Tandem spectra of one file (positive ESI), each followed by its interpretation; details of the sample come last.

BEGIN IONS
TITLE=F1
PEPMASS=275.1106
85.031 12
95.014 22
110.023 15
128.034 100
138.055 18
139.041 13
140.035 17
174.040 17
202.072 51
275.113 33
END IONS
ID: The ion is C10H20NaO7+. This ion alone may not settle the call. Much of the strong signal is not assigned to this ion. Eluted at 26 s.

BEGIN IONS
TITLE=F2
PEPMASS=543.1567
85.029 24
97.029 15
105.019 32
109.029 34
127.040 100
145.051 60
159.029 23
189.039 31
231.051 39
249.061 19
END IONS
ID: Best ion formula, uncertain: C20H31O17+. Eluted at 39 s.
Fragment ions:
  249.061 = C9H13O8+
  231.051 = C9H11O7+
  189.039 = C7H9O6+
  159.029 = C6H7O5+
  145.051 = C6H9O4+
  127.040 = C6H7O3+
  109.029 = C6H5O2+
  105.019 = C3H5O4+
  97.029 = C5H5O2+
  85.029 = C4H5O2+

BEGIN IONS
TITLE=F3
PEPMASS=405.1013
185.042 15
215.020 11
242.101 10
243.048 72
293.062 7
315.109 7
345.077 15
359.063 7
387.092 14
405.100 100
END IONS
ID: Best ion formula, uncertain: C14H22NaO12+. Eluted at 41 s.
Fragment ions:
  405.100 = C14H22NaO12+ precursor
  387.092 = C14H20NaO11+
  243.048 = C8H12NaO7+
  215.020 = C8H7O7+
  185.042 = C6H10NaO5+

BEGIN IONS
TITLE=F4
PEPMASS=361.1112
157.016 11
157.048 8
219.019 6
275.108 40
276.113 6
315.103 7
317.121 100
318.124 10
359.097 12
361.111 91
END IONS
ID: Neutral losses: CO2 to 317.121. Eluted at 46 s.

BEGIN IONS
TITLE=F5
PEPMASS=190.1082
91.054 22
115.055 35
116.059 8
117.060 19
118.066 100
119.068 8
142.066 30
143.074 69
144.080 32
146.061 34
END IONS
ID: Best ion formula, uncertain: C8H16NO4+. Much of the strong signal is not assigned to this ion. Eluted at 57 s.

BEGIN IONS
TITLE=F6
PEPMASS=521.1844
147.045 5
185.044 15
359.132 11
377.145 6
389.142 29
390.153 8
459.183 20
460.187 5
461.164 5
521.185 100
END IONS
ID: Neutral losses: C2H4O2 to 461.164, C5H8O4 to 389.142, C6H10O5 to 359.132. Candidate ion formulas, none certain: C27H26FN4O6+ (96% of fragment height); C24H27F2N4O7+ (96% of fragment height). Eluted at 97 s.

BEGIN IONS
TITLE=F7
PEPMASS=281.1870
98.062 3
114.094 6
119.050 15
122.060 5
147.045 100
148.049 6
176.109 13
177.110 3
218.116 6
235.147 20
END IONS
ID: Candidate ion formulas, none certain: C15H25N2O3+ (46% of fragment height). Eluted at 100 s.

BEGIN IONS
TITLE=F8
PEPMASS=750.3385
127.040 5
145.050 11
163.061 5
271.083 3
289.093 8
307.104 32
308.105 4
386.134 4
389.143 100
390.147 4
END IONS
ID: Best ion formula, uncertain: C30H56NO20+. This ion alone may not settle the call. Eluted at 127 s.
Fragment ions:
  389.143 = C27H19NO2+•
  307.104 = C12H19O9+
  289.093 = C12H17O8+
  163.061 = C6H11O5+
  145.050 = C6H9O4+
  127.040 = C6H7O3+

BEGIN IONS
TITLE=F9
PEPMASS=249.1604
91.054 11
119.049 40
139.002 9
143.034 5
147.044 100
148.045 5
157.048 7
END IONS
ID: Ion C14H21N2O2+, likely [M+H]+ of C14H20N2O2; structure open. Eluted at 135 s.
Fragment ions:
  147.044 = C9H7O2+
  119.049 = C8H7O+
  91.054 = C7H7+
Possible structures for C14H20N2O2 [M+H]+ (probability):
  42% Coumaroylcadaverine, NCCCCCNC(=O)C=Cc1ccc(O)cc1
  5% CNCCCCNC(=O)C=Cc1ccc(O)cc1 (in silico)
  53% something else

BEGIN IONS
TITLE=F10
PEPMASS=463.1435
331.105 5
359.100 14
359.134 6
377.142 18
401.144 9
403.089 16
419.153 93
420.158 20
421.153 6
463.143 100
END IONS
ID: Neutral losses: CO2 to 419.153, C3H2O3 to 377.142. Eluted at 143 s.

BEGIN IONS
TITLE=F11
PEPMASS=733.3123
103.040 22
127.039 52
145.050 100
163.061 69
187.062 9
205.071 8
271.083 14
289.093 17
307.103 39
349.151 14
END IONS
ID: Best ion formula, uncertain: C30H53O20+. Eluted at 165 s.
Fragment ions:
  349.151 = C15H25O9+
  307.103 = C12H19O9+
  289.093 = C12H17O8+
  271.083 = C12H15O7+
  205.071 = C8H13O6+
  187.062 = C8H11O5+
  163.061 = C6H11O5+
  145.050 = C6H9O4+
  127.039 = C6H7O3+
  103.040 = C4H7O3+

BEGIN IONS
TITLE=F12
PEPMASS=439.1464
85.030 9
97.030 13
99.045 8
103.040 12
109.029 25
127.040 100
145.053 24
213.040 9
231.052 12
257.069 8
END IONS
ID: Ion C17H27O13+, likely [M+H]+ of C17H26O13; structure open. Class: Saccharolipids. Eluted at 168 s.
Fragment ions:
  231.052 = C9H11O7+
  213.040 = C9H9O6+
  127.040 = C6H7O3+
  109.029 = C6H5O2+
  103.040 = C4H7O3+
  99.045 = C5H7O2+
  97.030 = C5H5O2+

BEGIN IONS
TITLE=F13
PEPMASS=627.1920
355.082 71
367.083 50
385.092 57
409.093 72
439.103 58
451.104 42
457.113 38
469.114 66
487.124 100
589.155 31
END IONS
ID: The ion is C28H35O16+. A better scan would help confirm this. Eluted at 205 s.

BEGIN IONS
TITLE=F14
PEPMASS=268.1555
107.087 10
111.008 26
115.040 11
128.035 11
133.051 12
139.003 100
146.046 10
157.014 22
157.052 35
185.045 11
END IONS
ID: Best ion formula, uncertain: C14H22NO4+. Eluted at 208 s.
Fragment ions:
  146.046 = C5H8NO4+
  133.051 = C5H9O4+
  128.035 = C5H6NO3+
  115.040 = C5H7O3+
  111.008 = C5H3O3+
  107.087 = C8H11+

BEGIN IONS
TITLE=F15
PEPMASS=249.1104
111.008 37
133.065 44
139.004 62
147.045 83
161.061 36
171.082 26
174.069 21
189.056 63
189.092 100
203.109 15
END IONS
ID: Best ion formula, uncertain: C12H18NaO4+. This ion alone may not settle the call. Eluted at 210 s.
Fragment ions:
  189.092 = C12H13O2+
  171.082 = C12H11O+
  161.061 = C10H9O2+
  147.045 = C9H7O2+
  133.065 = C9H9O+
  111.008 = C5H3O3+

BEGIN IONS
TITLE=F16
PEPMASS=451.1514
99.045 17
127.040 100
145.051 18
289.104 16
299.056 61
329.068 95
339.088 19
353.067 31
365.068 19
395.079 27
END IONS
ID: Candidate ion formulas, none certain: C24H23N2O7+ (84% of fragment height). Eluted at 212 s.

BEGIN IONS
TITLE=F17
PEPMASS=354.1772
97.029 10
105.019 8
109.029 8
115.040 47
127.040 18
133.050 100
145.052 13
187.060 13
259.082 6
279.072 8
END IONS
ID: Small ions: 115.040 C5H7O3+, 105.019 C3H5O4+. Eluted at 225 s.

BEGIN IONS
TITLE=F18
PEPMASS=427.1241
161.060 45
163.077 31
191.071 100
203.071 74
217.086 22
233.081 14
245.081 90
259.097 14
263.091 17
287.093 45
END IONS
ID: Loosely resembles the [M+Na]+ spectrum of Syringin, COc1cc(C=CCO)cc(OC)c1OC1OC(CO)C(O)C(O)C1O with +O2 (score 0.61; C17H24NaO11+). Eluted at 231 s.

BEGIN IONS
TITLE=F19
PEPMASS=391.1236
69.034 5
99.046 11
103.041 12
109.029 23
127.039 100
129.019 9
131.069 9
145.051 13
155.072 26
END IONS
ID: Small ions: 155.072 C8H11O3+, 109.029 C6H5O2+, 69.034 C4H5O+. Eluted at 235 s.

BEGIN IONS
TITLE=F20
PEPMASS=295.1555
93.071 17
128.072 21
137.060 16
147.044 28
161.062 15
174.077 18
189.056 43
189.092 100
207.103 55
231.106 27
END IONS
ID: Best ion formula, uncertain: C16H23O5+. Eluted at 258 s.

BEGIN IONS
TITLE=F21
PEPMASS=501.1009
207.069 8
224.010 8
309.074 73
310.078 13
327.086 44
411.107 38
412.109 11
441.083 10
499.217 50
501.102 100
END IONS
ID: Best ion formula, uncertain: C22H22NaO12+. Eluted at 264 s.
Fragment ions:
  501.102 = C22H22NaO12+ precursor
  441.083 = C20H18NaO10+
  411.107 = C20H20NaO8+
  327.086 = C16H16NaO6+
  309.074 = C16H14NaO5+

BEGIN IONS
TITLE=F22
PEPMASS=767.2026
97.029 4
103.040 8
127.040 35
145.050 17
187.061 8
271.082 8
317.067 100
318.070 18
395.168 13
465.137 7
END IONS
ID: Ion C34H39O20+, likely [M+H]+ of C34H38O20; structure open. Eluted at 266 s.
Fragment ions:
  395.168 = C27H23O3+
  317.067 = C16H13O7+
  271.082 = C12H15O7+
  187.061 = C8H11O5+
  145.050 = C6H9O4+
  127.040 = C6H7O3+
  103.040 = C4H7O3+
  97.029 = C5H5O2+
Possible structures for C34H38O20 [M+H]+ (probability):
  11% COc1cc(-c2oc3cc(O)cc(O)c3c(=O)c2OC2OC(COC(=O)CC(C)(O)CC(=O)O)C(O)C(O)C2OC2OC(C)C(=O)C(O)C2O)ccc1O (in silico)
  89% something else

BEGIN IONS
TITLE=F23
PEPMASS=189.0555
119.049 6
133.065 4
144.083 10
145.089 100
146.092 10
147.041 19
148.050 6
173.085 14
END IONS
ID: Best ion formula, uncertain: C11H9O3+. Much of the strong signal is not assigned to this ion. Eluted at 272 s.

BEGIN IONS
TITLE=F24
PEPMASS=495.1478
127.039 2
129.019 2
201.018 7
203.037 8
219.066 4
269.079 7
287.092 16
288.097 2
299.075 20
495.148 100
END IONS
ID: Best ion formula, uncertain: C21H28NaO12+. Eluted at 274 s.
Fragment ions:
  495.148 = C21H28NaO12+ precursor
  299.075 = C11H16NaO8+
  269.079 = C14H14NaO4+
  219.066 = C12H11O4+
  201.018 = C9H6NaO4+
  129.019 = C5H5O4+
  127.039 = C6H7O3+

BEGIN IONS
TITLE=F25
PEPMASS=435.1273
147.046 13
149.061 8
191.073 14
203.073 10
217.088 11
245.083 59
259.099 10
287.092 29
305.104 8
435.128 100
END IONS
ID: Ion C19H24NaO10+, likely [M+Na]+ of C19H24O10; structure open. A better scan would help confirm this. Eluted at 274 s.
Fragment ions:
  435.128 = C19H24NaO10+ precursor
  305.104 = C16H17O6+
  259.099 = C15H15O4+
  245.083 = C14H13O4+
  217.088 = C13H13O3+
  149.061 = C9H9O2+
Possible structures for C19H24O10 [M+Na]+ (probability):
  28% C=CCc1ccc(OC2OC(COC(=O)CC(=O)O)C(O)C(O)C2O)c(OC)c1
  72% something else

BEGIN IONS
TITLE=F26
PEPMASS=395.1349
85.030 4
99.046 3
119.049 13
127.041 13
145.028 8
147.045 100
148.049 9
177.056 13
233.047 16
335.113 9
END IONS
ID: Best ion formula, uncertain: C19H23O9+. Eluted at 274 s.
Fragment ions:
  335.113 = C17H19O7+
  233.047 = C12H9O5+
  177.056 = C10H9O3+
  147.045 = C9H7O2+
  145.028 = C9H5O2+
  127.041 = C6H7O3+
  119.049 = C8H7O+

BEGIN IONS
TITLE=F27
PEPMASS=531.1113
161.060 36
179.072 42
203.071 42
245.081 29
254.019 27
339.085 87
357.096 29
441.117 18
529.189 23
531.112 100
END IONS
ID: Best ion formula, uncertain: C23H24NaO13+. A better scan would help confirm this. Eluted at 277 s.
Fragment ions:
  531.112 = C23H24NaO13+ precursor
  441.117 = C21H22NaO9+
  357.096 = C17H18NaO7+
  339.085 = C17H16NaO6+
  254.019 = C12H7NaO5+•
  203.071 = C12H11O3+
  179.072 = C10H11O3+
  161.060 = C10H9O2+

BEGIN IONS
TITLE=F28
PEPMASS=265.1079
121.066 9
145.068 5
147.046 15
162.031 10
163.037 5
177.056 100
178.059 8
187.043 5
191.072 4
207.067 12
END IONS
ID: The ion is C14H17O5+. A better scan would help confirm this. Eluted at 278 s.
Fragment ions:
  207.067 = C11H11O4+
  191.072 = C11H11O3+
  177.056 = C10H9O3+
  162.031 = C9H6O3+•
  147.046 = C9H7O2+
  121.066 = C8H9O+

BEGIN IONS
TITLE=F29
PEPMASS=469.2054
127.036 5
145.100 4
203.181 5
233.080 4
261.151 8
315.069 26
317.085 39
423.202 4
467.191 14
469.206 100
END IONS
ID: Best ion formula, uncertain: C21H34NaO10+. Eluted at 283 s.
Fragment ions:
  469.206 = C21H34NaO10+ precursor
  423.202 = C20H32NaO8+
  317.085 = C11H18NaO9+
  315.069 = C11H16NaO9+
  261.151 = C16H21O3+
  233.080 = C11H14NaO4+
  203.181 = C15H23+
  127.036 = C4H8NaO3+

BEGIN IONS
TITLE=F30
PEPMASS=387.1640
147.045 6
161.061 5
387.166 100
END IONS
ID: Best ion formula, uncertain: C18H27O9+. A better scan would help confirm this. Eluted at 285 s.
Fragment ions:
  387.166 = C18H27O9+ precursor
  161.061 = C10H9O2+
  147.045 = C9H7O2+

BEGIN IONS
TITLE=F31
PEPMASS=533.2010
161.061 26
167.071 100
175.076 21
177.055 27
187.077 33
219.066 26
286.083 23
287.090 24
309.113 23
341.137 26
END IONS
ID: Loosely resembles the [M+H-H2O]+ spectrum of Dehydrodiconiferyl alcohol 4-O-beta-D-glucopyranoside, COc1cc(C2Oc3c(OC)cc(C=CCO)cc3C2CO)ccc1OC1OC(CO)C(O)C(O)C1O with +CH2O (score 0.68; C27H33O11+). Eluted at 285 s.

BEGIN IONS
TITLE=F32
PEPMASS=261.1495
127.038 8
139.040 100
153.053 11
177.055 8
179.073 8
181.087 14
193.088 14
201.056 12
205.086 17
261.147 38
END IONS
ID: Ion C16H21O3+, likely [M+H]+ of C16H20O3; structure open. Eluted at 288 s.
Fragment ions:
  261.147 = C16H21O3+ precursor
  193.088 = C11H13O3+
  181.087 = C10H13O3+
  177.055 = C10H9O3+
  139.040 = C7H7O3+
Possible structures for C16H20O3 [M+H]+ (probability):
  27% C=C(C)C1CCC(C)=CC1c1c(O)cc(O)cc1O
  14% CC1=CC2c3c(O)cc(O)cc3OC(C)(C)C2CC1
  9% CC12CCC3C1C(c1c(O)cc(O)cc1O2)C3(C)C
  6% CC12CCC3C(C1)c1c(cc(O)cc1OC3(C)C)O2
  4% 6,9,9-trimethyl-5,6,7,8-tetrahydroxanthene-1,3-diol, CC1CCC2=C(C1)Oc1cc(O)cc(O)c1C2(C)C
  40% something else

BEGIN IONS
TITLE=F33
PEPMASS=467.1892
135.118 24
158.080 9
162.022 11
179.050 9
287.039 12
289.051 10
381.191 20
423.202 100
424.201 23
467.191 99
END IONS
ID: Neutral losses: CO2 to 423.202. Small ions: 135.118 C10H15+. Eluted at 289 s.

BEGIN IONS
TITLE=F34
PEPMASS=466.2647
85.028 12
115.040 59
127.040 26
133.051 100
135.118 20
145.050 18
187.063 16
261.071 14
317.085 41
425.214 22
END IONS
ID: [M+NH4]+ of C21H36O10; a weak lead is CC1(C)C2CCC(COC3OC(COC4OCC(O)(CO)C4O)C(O)C(O)C3O)C1C2 or something close to it. Class: Prenol lipids. Eluted at 292 s.
Fragment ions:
  187.063 = C11H9NO2+•
  145.050 = C6H9O4+
  135.118 = C10H15+
  133.051 = C5H9O4+
  127.040 = C6H7O3+
  115.040 = C5H7O3+
Possible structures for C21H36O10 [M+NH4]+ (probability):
  11% Acuminoside, CC(C)=CCCC(C)=CCOC1OC(COC2OCC(O)(CO)C2O)C(O)C(O)C1O
  11% CC1(C)C2CCC(COC3OC(COC4OCC(O)(CO)C4O)C(O)C(O)C3O)C1C2
  5% CC1=CCC(CCOC2OC(COC3OCC(O)(CO)C3O)C(O)C(O)C2O)C1(C)C
  4% CC1(C)C2CCC1(C)C(OC1OC(COC3OCC(O)(CO)C3O)C(O)C(O)C1O)C2
  69% something else

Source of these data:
Source given for the study: food metagenome
Mass spectrometer: maXis
Study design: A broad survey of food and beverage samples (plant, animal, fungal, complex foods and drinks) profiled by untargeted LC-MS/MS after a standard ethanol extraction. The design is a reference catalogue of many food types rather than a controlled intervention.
This injection: food category: food_source_plant; setting: solid material, frozen; extract: ethanol-water (19:1); material: Lime_raw; method: C18 reverse phase UHPLC, ESI positive, Bruker maXis impact HD
Data set: GFOP - Food - Beverage - Data set 1
Repository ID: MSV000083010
